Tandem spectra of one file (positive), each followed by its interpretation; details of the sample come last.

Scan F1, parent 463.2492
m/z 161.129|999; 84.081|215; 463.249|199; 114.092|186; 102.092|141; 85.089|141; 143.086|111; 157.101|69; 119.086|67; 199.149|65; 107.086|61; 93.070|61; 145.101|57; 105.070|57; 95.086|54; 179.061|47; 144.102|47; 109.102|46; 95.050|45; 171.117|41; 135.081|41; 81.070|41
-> By mass alone: 161.129 C7H17N2O2+, 143.086 C11H11+, 119.086 C9H11+, 114.092 C6H12NO+, 107.086 C8H11+, 105.070 C8H9+, 102.092 C5H12NO+, 95.086 C7H11+, 93.070 C7H9+. Elutes at 506 s.

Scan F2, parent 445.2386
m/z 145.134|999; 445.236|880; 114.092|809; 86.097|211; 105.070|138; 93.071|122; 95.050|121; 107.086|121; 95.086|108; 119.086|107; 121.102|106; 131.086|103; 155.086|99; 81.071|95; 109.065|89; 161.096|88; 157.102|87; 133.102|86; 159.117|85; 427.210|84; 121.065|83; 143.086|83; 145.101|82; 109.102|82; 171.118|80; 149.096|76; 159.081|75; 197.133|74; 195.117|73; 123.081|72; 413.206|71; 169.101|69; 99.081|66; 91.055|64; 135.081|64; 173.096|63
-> By mass alone: 169.101 C13H13+, 159.117 C12H15+, 155.086 C12H11+, 149.096 C10H13O+, 145.134 C7H17N2O+, 143.086 C11H11+, 135.081 C9H11O+, 131.086 C10H11+, 123.081 C8H11O+, 121.102 C9H13+, 121.065 C8H9O+, 119.086 C9H11+, 114.092 C6H12NO+, 109.102 C8H13+, 109.065 C7H9O+, 107.086 C8H11+, 105.070 C8H9+, 99.081 C6H11O+, 95.086 C7H11+, 91.055 C7H7+, 86.097 C5H12N+. Candidate ion formulas, none certain: C17H37N2O11+ 0.09. Elutes at 505 s.

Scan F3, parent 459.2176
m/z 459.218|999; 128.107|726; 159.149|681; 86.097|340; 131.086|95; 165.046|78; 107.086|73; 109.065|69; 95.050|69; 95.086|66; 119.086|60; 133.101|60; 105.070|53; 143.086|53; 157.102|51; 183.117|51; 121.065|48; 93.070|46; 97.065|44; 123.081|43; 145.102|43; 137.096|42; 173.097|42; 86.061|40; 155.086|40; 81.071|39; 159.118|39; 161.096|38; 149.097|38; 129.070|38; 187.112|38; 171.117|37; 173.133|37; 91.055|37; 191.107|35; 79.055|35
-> By mass alone: 173.133 C13H17+, 171.117 C13H15+, 159.149 C8H19N2O+, 159.118 C12H15+, 149.097 C10H13O+, 143.086 C11H11+, 137.096 C9H13O+, 131.086 C10H11+, 129.070 C10H9+, 128.107 C7H14NO+, 123.081 C8H11O+, 121.065 C8H9O+, 119.086 C9H11+, 109.065 C7H9O+, 107.086 C8H11+, 105.070 C8H9+, 97.065 C6H9O+, 95.086 C7H11+, 95.050 C6H7O+, 93.070 C7H9+, 86.097 C5H12N+. Candidate ion formulas, none certain: C30H27N4O+ 0.45; C17H35N2O12+ 0.17. Elutes at 452 s.

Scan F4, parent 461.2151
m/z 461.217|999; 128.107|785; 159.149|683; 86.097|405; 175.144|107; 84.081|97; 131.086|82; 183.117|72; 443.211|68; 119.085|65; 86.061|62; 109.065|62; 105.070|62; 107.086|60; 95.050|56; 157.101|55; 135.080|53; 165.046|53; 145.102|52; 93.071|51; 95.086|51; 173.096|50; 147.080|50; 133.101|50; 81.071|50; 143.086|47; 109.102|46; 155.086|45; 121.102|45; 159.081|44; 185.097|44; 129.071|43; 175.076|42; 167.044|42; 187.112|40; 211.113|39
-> By mass alone: 159.149 C8H19N2O+, 155.086 C12H11+, 143.086 C11H11+, 135.080 C9H11O+, 131.086 C10H11+, 129.071 C10H9+, 128.107 C7H14NO+, 121.102 C9H13+, 119.085 C9H11+, 109.102 C8H13+, 109.065 C7H9O+, 107.086 C8H11+, 105.070 C8H9+, 95.086 C7H11+, 95.050 C6H7O+. Elutes at 452 s.

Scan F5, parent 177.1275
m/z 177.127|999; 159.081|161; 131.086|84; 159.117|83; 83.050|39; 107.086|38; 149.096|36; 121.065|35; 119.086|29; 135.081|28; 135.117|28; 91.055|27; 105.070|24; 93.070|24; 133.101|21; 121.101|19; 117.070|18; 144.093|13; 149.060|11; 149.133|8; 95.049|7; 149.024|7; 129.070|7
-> Ion formula C12H17O+; adduct and structure open. (p = 1.00). Elutes at 473 s.
Peaks: 83.050 C5H7O+ | 91.055 C7H7+ | 93.070 C7H9+ | 95.049 C6H7O+ | 105.070 C8H9+ | 107.086 C8H11+ | 117.070 C9H9+ | 119.086 C9H11+ | 121.065 C8H9O+ | 121.101 C9H13+ | 129.070 C10H9+ | 131.086 C10H11+ | 135.081 C9H11O+ | 135.117 C10H15+ | 149.096 C10H13O+ | 149.133 C11H17+ | 159.117 C12H15+ | 177.127 C12H17O+ precursor

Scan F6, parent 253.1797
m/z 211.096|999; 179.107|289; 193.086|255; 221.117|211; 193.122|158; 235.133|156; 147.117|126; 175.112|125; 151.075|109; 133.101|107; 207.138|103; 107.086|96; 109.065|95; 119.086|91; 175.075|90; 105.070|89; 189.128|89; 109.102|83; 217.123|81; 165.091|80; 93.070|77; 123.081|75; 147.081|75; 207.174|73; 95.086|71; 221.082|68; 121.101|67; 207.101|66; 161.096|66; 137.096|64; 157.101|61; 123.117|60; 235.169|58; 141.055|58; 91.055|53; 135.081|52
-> C15H25O3+; most likely C15H24O3 as [M+H]+. No structure assigned. Some main peaks are unassigned, so the spectrum may be mixed. Elutes at 470 s.

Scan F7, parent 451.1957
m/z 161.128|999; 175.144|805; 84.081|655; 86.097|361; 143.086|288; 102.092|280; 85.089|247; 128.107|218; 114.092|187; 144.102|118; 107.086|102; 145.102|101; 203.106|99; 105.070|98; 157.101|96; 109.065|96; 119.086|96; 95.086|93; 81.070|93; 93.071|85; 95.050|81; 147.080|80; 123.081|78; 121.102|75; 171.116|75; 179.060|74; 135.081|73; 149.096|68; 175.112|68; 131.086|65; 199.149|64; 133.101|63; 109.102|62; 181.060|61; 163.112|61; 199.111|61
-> By mass alone: 163.112 C11H15O+, 161.128 C7H17N2O2+, 149.096 C10H13O+, 144.102 C7H14NO2+, 143.086 C11H11+, 135.081 C9H11O+, 131.086 C10H11+, 128.107 C7H14NO+, 123.081 C8H11O+, 121.102 C9H13+, 119.086 C9H11+, 114.092 C6H12NO+, 109.102 C8H13+, 109.065 C7H9O+, 107.086 C8H11+, 105.070 C8H9+, 102.092 C5H12NO+, 95.086 C7H11+, 86.097 C5H12N+, 81.070 C6H9+. Elutes at 445 s.

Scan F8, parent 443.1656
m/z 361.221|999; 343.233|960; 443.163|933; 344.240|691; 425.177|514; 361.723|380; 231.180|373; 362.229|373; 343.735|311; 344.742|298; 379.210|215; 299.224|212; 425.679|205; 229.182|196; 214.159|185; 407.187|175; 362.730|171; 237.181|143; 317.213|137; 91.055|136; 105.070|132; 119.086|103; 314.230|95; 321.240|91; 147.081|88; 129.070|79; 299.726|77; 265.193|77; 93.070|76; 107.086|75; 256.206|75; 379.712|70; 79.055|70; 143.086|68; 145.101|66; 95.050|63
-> By mass alone: 143.086 C11H11+, 129.070 C10H9+, 119.086 C9H11+, 107.086 C8H11+, 105.070 C8H9+, 95.050 C6H7O+, 93.070 C7H9+, 91.055 C7H7+, 79.055 C6H7+. Elutes at 495 s.

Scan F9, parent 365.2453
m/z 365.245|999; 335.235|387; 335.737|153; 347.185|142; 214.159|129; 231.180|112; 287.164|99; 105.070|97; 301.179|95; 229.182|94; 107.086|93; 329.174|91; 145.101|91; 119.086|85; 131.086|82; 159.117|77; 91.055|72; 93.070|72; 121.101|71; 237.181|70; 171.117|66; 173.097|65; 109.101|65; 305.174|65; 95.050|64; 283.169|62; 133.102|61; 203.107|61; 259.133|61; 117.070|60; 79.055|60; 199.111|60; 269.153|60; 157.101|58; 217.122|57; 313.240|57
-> Mass differences fit CH2O to 335.235. By mass alone: 171.117 C13H15+, 159.117 C12H15+, 131.086 C10H11+, 121.101 C9H13+, 119.086 C9H11+, 117.070 C9H9+, 109.101 C8H13+, 107.086 C8H11+, 105.070 C8H9+, 95.050 C6H7O+, 93.070 C7H9+, 91.055 C7H7+, 79.055 C6H7+. Elutes at 488 s.

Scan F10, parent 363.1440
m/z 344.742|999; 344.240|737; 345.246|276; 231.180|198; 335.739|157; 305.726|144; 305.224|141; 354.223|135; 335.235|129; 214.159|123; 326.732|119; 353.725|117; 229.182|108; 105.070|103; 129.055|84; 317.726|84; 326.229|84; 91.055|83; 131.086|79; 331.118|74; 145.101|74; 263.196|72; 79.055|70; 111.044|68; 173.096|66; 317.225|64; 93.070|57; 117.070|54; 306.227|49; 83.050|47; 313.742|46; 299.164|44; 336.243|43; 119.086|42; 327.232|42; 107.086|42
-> Ion formula C19H23O7+; adduct and structure open. This scan alone may not settle the call. Some main peaks are unassigned, so the spectrum may be mixed. Elutes at 469 s.

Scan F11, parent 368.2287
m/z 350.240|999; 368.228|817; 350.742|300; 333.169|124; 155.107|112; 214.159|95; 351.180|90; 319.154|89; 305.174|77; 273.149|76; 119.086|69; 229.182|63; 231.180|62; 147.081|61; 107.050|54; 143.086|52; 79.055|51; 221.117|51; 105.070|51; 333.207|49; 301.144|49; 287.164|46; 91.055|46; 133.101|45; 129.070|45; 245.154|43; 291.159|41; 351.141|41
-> By mass alone: 155.107 C9H15O2+, 143.086 C11H11+, 119.086 C9H11+, 107.050 C7H7O+, 105.070 C8H9+. Elutes at 506 s.

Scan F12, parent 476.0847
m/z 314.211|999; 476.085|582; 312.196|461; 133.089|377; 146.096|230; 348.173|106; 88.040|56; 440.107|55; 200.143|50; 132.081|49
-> By mass alone: 146.096 C10H12N+, 88.040 C3H6NO2+. Elutes at 489 s.

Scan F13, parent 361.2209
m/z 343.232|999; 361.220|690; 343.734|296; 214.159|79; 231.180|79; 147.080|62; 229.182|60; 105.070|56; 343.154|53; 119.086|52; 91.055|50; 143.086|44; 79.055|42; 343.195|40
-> By mass alone: 119.086 C9H11+, 105.070 C8H9+, 91.055 C7H7+. Elutes at 464 s.

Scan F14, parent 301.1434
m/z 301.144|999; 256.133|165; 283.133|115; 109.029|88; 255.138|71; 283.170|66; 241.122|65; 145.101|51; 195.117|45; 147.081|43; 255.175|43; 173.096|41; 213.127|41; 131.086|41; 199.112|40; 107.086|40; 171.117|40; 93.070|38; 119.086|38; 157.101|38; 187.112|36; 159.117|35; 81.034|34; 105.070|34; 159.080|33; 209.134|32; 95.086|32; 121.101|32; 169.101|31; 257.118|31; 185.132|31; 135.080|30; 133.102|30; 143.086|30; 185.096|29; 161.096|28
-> Ion formula C18H21O4+; adduct and structure open. (p = 0.99). Elutes at 487 s.
Peaks: 81.034 C5H5O+ | 93.070 C7H9+ | 95.086 C7H11+ | 105.070 C8H9+ | 107.086 C8H11+ | 109.029 C6H5O2+ | 119.086 C9H11+ | 121.101 C9H13+ | 131.086 C10H11+ | 135.080 C9H11O+ | 143.086 C11H11+ | 147.081 C10H11O+ | 159.080 C11H11O+ | 159.117 C12H15+ | 161.096 C11H13O+ | 169.101 C13H13+ | 171.117 C13H15+ | 173.096 C12H13O+ | 185.096 C13H13O+ | 185.132 C14H17+ | 187.112 C13H15O+ | 195.117 C15H15+ | 199.112 C14H15O+ | 209.134 C16H17+ | 213.127 C15H17O+ | 241.122 C16H17O2+ | 255.138 C17H19O2+ | 257.118 C16H17O3+ | 283.133 C18H19O3+ | 301.144 C18H21O4+ precursor

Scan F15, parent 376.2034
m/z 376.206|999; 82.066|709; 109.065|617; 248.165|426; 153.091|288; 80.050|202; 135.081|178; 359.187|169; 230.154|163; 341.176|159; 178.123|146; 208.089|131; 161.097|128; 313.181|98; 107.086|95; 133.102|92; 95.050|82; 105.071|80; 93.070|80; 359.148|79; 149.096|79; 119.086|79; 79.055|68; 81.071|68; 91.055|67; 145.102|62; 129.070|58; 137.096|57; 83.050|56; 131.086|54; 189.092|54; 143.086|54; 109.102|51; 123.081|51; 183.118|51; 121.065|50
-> By mass alone: 149.096 C10H13O+, 143.086 C11H11+, 137.096 C9H13O+, 135.081 C9H11O+, 131.086 C10H11+, 129.070 C10H9+, 123.081 C8H11O+, 121.065 C8H9O+, 109.102 C8H13+, 109.065 C7H9O+, 107.086 C8H11+, 93.070 C7H9+, 80.050 C5H6N+. Elutes at 511 s.

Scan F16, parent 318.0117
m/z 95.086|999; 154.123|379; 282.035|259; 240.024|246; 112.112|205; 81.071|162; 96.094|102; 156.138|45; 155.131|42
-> Mass differences fit HCl to 282.035. By mass alone: 112.112 C7H14N+, 95.086 C7H11+. Elutes at 492 s.

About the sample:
Source given for the study: environmental samples
Mass spectrometer: Q Exactive
Preparation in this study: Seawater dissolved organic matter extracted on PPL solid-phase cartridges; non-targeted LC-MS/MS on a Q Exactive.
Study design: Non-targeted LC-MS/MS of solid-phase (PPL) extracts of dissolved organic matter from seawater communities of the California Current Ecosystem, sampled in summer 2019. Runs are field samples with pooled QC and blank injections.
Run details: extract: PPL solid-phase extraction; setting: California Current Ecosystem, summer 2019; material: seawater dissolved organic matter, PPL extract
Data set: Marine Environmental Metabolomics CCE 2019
